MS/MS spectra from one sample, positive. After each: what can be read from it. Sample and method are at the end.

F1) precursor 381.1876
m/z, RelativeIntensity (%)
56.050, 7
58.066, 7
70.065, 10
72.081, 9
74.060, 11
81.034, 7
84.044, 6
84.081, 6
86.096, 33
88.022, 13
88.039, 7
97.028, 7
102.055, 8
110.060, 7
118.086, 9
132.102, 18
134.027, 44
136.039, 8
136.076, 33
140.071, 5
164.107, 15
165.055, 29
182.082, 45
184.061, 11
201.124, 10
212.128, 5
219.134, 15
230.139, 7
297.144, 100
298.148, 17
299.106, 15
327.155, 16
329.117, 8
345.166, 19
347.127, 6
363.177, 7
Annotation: Best ion formula, uncertain: C15H29N2O9+. A better scan would help confirm this. tR 0.4 min.
Fragment ions: 56.050: C3H6N+; 58.066: C3H8N+; 70.065: C4H8N+; 72.081: C4H10N+; 74.060: C3H8NO+; 81.034: C5H5O+; 84.044: C4H6NO+; 84.081: C5H10N+; 86.096: C5H12N+; 88.039: C3H6NO2+; 97.028: C5H5O2+; 102.055: C4H8NO2+; 110.060: C6H8NO+; 118.086: C5H12NO2+; 132.102: C6H14NO2+; 136.039: C7H6NO2+; 136.076: C8H10NO+; 140.071: C7H10NO2+; 164.107: C10H14NO+; 165.055: C9H9O3+; 182.082: C9H12NO3+; 184.061: C8H10NO4+; 201.124: C9H17N2O3+; 212.128: C11H18NO3+; 219.134: C9H19N2O4+; 230.139: C11H20NO4+; 297.144: C14H21N2O5+ (loss of CH8O4); 327.155: C15H23N2O6+ (loss of 3 H2O); 345.166: C15H25N2O7+ (loss of 2 H2O); 363.177: C15H27N2O8+ (loss of H2O)

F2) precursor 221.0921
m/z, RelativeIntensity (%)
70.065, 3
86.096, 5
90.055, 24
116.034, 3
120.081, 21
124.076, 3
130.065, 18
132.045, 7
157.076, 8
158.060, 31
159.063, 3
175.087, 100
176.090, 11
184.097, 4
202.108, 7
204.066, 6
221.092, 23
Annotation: Tentatively Oxindolylalanine, NC(CC1C(=O)Nc2ccccc21)C(=O)O (C11H12N2O3, [M+H]+). tR 0.6 min.
Fragment ions: 90.055: C3H8NO2+; 120.081: C8H10N+; 130.065: C9H8N+ (loss of C2H5NO3); 132.045: C8H6NO+ (loss of C3H7NO2); 157.076: C10H9N2+ (loss of CH2O2 + H2O); 158.060: C10H8NO+ (loss of CH5NO2); 175.087: C10H11N2O+ (loss of CH2O2); 204.066: C11H10NO3+ (loss of NH3); 221.092: C11H13N2O3+ precursor
Ranked candidates for C11H12N2O3 [M+H]+: Oxindolylalanine, NC(CC1C(=O)Nc2ccccc21)C(=O)O (51%); 2-(3-amino-2-oxo-3,4-dihydro-1H-quinolin-4-yl)acetic acid, NC1C(=O)Nc2ccccc2C1CC(=O)O (4%); other (45%)

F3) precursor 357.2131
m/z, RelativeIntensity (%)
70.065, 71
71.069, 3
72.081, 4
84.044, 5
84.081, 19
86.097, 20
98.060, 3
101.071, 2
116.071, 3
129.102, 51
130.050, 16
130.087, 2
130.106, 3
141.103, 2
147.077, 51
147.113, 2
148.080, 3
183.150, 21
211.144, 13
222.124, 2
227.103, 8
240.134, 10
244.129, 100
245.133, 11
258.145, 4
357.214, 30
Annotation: [M+H]+ of C16H28N4O5; a weak lead is Ile-Pro-Gln, CCC(C)C(N)C(=O)N1CCCC1C(=O)NC(CCC(N)=O)C(=O)O or something close to it. tR 0.6 min.
Fragment ions: 70.065: C4H8N+; 72.081: C4H10N+; 84.044: C4H6NO+; 84.081: C5H10N+; 86.097: C5H12N+; 129.102: C6H13N2O+; 130.050: C5H8NO3+; 147.077: C5H11N2O3+; 183.150: C10H19N2O+; 211.144: C11H19N2O2+; 227.103: C10H15N2O4+; 240.134: C11H18N3O3+; 244.129: C10H18N3O4+; 357.214: C16H29N4O5+ precursor
Ranked candidates for C16H28N4O5 [M+H]+: Ile-Pro-Gln, CCC(C)C(N)C(=O)N1CCCC1C(=O)NC(CCC(N)=O)C(=O)O (38%); Leu-Pro-Gln, CC(C)CC(N)C(=O)N1CCCC1C(=O)NC(CCC(N)=O)C(=O)O (20%); other (42%)

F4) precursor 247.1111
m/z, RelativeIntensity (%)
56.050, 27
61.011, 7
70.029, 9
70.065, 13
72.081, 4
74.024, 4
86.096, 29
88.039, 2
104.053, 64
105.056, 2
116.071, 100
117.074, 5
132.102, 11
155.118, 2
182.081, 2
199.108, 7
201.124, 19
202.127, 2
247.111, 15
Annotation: [M+H]+ of C10H18N2O3S; probably Methionylproline, CSCCC(N)C(=O)N1CCCC1C(=O)O or a near isomer. Class: Carboxylic acids and derivatives. tR 0.8 min.
Fragment ions: 56.050: C3H6N+; 61.011: C2H5S+; 70.029: C3H4NO+; 70.065: C4H8N+; 72.081: C4H10N+; 74.024: C2H4NO2+; 86.096: C5H12N+; 104.053: C4H10NS+; 116.071: C5H10NO2+; 132.102: C6H14NO2+; 199.108: C9H15N2O3+ (loss of CH4S); 201.124: C9H17N2O3+ (loss of CH2S); 247.111: C10H19N2O3S+ precursor
Ranked candidates for C10H18N2O3S [M+H]+: Methionylproline, CSCCC(N)C(=O)N1CCCC1C(=O)O (75%); other (25%)

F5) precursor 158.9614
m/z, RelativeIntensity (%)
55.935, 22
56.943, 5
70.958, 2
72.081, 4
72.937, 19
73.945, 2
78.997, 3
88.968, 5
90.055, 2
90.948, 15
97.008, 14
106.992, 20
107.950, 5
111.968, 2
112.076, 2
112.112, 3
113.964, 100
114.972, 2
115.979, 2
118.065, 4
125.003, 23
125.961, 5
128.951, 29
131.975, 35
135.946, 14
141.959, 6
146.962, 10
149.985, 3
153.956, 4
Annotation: Likely inorganic or metal-containing ion. tR 0.9 min.

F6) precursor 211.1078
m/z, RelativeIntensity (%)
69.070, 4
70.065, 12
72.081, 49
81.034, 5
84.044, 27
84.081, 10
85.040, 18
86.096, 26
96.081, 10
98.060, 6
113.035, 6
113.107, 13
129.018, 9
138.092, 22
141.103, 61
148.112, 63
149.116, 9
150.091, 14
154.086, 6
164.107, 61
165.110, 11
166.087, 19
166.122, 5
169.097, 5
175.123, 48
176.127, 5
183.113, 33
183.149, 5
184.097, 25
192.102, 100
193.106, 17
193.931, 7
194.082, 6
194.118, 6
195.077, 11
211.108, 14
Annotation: Best ion formula, uncertain: C10H15N2O3+. tR 0.9 min.
Fragment ions: 69.070: C5H9+; 70.065: C4H8N+; 72.081: C4H10N+; 81.034: C5H5O+; 84.044: C4H6NO+; 84.081: C5H10N+; 85.040: C3H5N2O+; 86.096: C5H12N+; 96.081: C6H10N+; 98.060: C5H8NO+; 113.035: C4H5N2O2+ (loss of C6H10O); 113.107: C6H13N2+ (loss of C4H2O3); 138.092: C8H12NO+ (loss of C2H3NO2); 141.103: C7H13N2O+ (loss of C3H2O2); 150.091: C9H12NO+ (loss of CH3NO2); 154.086: C8H12NO2+ (loss of C2H3NO); 166.087: C9H12NO2+ (loss of CH3NO); 169.097: C8H13N2O2+ (loss of C2H2O); 183.113: C9H15N2O2+ (loss of CO); 184.097: C9H14NO3+ (loss of HCN); 194.082: C10H12NO3+ (loss of NH3); 195.077: C9H11N2O3+ (loss of CH4); 211.108: C10H15N2O3+ precursor

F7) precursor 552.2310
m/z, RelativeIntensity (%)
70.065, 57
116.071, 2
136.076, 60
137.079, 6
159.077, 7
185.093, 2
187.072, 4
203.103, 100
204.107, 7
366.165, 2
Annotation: [M+H]+ of C24H33N5O10; a weak lead is CC(NC(=O)C(N)CC(=O)O)C(=O)NC(Cc1ccc(O)cc1)C(=O)N1CCCC1C(=O)NC(CO)C(=O)O or something close to it. tR 0.9 min.
Fragment ions: 70.065: C4H8N+; 136.076: C8H10NO+; 159.077: C6H11N2O3+; 203.103: C8H15N2O4+
Ranked candidates for C24H33N5O10 [M+H]+: CC(NC(=O)C(N)CC(=O)O)C(=O)NC(Cc1ccc(O)cc1)C(=O)N1CCCC1C(=O)NC(CO)C(=O)O (24%); NCC(=O)NC(CCC(=O)O)C(=O)NC(Cc1ccc(O)cc1)C(=O)N1CCCC1C(=O)NC(CO)C(=O)O (in silico) (3%); other (73%)

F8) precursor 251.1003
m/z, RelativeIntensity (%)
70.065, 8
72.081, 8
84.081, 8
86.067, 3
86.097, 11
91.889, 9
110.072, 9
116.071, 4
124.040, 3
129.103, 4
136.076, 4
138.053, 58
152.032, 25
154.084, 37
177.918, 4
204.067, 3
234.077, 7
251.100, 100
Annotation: C10H16N2NaO4+; most likely C10H16N2O4 as [M+Na]+. No structure assigned. tR 0.9 min.
Fragment ions: 70.065: C4H8N+; 72.081: C4H10N+; 84.081: C5H10N+; 86.097: C5H12N+; 116.071: C5H10NO2+; 124.040: C6H6NO2+; 129.103: C6H13N2O+; 136.076: C8H10NO+; 138.053: C5H9NNaO2+; 152.032: C5H7NNaO3+ (loss of C5H9NO); 154.084: C6H13NNaO2+ (loss of C4H3NO2); 251.100: C10H16N2NaO4+ precursor

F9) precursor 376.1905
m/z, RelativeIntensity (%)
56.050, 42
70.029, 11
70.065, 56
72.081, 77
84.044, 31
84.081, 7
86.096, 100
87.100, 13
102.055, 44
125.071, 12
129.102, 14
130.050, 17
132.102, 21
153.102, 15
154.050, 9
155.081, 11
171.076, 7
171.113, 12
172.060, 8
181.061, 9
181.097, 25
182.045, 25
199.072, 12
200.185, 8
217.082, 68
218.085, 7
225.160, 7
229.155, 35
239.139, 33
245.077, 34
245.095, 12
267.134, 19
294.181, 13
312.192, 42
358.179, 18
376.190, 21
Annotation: C16H30N3O5S+; most likely C16H29N3O5S as [M+H]+. No structure assigned. tR 1.1 min.
Fragment ions: 56.050: C3H6N+; 70.029: C3H4NO+; 70.065: C4H8N+; 72.081: C4H10N+; 84.044: C4H6NO+; 84.081: C5H10N+; 86.096: C5H12N+; 102.055: C4H8NO2+; 125.071: C6H9N2O+; 129.102: C6H13N2O+; 130.050: C5H8NO3+; 132.102: C6H14NO2+; 153.102: C8H13N2O+; 154.050: C7H8NO3+; 155.081: C7H11N2O2+; 171.076: C7H11N2O3+; 171.113: C8H15N2O2+; 172.060: C7H10NO4+; 181.061: C8H9N2O3+; 181.097: C9H13N2O2+; 182.045: C8H8NO4+; 199.072: C8H11N2O4+; 217.082: C8H13N2O5+; 225.160: C12H21N2O2+; 229.155: C11H21N2O3+; 239.139: C12H19N2O3+; 245.095: C10H17N2O3S+; 267.134: C13H19N2O4+; 294.181: C15H24N3O3+ (loss of CH6O2S); 312.192: C15H26N3O4+ (loss of CH4OS); 358.179: C16H28N3O4S+ (loss of H2O); 376.190: C16H30N3O5S+ precursor
Ranked candidates for C16H29N3O5S [M+H]+: CCC(C)C(NC(=O)C1CCCN1C(=O)C(N)CCS(C)=O)C(=O)O (in silico) (7%); CCC(C)C(NC(=O)C(CCS(C)=O)NC(=O)C1CCCN1)C(=O)O (in silico) (3%); other (90%)

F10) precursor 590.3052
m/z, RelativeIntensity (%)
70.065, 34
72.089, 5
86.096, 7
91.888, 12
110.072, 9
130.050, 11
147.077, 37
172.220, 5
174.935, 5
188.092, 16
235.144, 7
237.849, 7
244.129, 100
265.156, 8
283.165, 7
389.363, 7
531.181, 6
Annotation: C25H44N5O11+; most likely C25H43N5O11 as [M+H]+. No structure assigned. tR 1.1 min.
Fragment ions: 70.065: C4H8N+; 86.096: C5H12N+; 110.072: C5H8N3+; 130.050: C5H8NO3+; 147.077: C5H11N2O3+; 188.092: C8H14NO4+; 235.144: C13H19N2O2+; 244.129: C10H18N3O4+; 265.156: C14H21N2O3+; 283.165: C14H23N2O4+

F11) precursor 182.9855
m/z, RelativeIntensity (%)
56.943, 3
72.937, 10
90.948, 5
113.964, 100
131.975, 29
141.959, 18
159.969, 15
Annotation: Likely inorganic or metal-containing ion. tR 1.2 min.

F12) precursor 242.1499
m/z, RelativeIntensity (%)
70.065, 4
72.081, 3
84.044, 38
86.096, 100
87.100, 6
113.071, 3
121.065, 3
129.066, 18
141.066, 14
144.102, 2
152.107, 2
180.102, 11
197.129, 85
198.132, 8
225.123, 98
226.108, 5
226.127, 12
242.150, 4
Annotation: [M+H]+ of C11H19N3O3; a weak lead is CC(C)CC1NC(=O)C(CCC(N)=O)NC1=O or something close to it. tR 1.3 min.
Fragment ions: 70.065: C4H8N+; 84.044: C4H6NO+; 86.096: C5H12N+; 129.066: C5H9N2O2+; 141.066: C6H9N2O2+; 180.102: C10H14NO2+ (loss of CH6N2O); 197.129: C10H17N2O2+ (loss of CH3NO); 225.123: C11H17N2O3+ (loss of NH3); 242.150: C11H20N3O3+ precursor
Ranked candidates for C11H19N3O3 [M+H]+: CC(C)CC1NC(=O)C(CCC(N)=O)NC1=O (63%); 3-(5-butan-2-yl-3,6-dioxopiperazin-2-yl)propanamide, CCC(C)C1NC(=O)C(CCC(N)=O)NC1=O (in silico) (3%); other (34%)

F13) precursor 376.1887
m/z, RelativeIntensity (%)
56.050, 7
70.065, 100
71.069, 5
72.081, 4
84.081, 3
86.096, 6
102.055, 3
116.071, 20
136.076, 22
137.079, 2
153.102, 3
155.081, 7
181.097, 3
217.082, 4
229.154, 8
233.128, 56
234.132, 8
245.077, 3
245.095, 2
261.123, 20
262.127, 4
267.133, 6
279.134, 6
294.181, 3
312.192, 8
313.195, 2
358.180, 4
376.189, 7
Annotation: C16H30N3O5S+; most likely C16H29N3O5S as [M+H]+. No structure assigned. tR 1.3 min.
Fragment ions: 56.050: C3H6N+; 70.065: C4H8N+; 86.096: C5H12N+; 116.071: C5H10NO2+; 136.076: C8H10NO+; 155.081: C7H11N2O2+; 217.082: C8H13N2O5+; 229.154: C11H21N2O3+; 233.128: C13H17N2O2+; 261.123: C14H17N2O3+; 279.134: C14H19N2O4+ (loss of C2H11NOS); 312.192: C15H26N3O4+ (loss of CH4OS); 376.189: C16H30N3O5S+ precursor

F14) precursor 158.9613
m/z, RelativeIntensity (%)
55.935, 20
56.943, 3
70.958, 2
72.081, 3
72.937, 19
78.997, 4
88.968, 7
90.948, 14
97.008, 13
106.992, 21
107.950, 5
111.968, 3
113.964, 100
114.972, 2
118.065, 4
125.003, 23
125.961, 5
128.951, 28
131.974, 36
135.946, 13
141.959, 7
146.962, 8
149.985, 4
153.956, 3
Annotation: Likely inorganic or metal-containing ion. tR 1.3 min.

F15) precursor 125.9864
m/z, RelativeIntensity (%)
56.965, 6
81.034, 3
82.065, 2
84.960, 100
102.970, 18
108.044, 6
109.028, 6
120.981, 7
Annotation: Reads as calcium adduct ion (CaC3H4NO2+). tR 1.3 min.

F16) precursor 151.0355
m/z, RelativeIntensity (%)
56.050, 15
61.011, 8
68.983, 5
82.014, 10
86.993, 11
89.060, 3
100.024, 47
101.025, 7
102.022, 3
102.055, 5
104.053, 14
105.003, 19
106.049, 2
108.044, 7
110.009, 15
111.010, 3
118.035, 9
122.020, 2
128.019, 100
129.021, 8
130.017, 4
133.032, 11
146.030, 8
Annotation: Reads as magnesium adduct ion (MgC5H7N2O2+). A better scan would help confirm this. tR 1.5 min.

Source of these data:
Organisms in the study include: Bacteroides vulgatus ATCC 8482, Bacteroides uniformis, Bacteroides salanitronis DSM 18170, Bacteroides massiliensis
Acquired on: Q Exactive
Preparation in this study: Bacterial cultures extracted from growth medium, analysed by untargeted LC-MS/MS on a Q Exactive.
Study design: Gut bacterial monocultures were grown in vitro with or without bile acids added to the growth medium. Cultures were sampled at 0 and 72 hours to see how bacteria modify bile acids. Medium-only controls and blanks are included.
Time: 72 h
Material: bacterial culture
Strain: Lactobacillus johnsonii
Treatment: no bile acids (control)
Dataset: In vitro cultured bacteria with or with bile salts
